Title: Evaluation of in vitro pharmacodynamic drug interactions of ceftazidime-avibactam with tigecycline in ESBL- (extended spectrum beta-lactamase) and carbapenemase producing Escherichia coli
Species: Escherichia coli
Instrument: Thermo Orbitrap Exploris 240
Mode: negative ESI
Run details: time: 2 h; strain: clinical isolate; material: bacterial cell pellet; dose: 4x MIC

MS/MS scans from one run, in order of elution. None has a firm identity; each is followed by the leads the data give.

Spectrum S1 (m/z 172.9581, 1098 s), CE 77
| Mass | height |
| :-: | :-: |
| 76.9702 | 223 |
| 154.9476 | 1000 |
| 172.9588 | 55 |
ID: Mass differences fit H2O to 154.9476. Tentative composition C2H5O5S2-. This scan alone may not settle the call. Estimated probability 0.77.

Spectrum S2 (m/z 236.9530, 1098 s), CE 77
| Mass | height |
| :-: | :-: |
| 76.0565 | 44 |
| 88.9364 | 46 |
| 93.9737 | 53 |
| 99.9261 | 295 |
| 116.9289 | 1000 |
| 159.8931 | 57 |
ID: Reads as inorganic or metal-containing ion. This scan alone may not settle the call. Estimated probability 0.78.

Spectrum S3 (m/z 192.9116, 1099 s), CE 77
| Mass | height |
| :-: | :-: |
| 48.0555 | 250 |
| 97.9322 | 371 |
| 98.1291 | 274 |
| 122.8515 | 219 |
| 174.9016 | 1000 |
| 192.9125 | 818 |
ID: Reads as inorganic or metal-containing ion. Estimated probability 0.65.
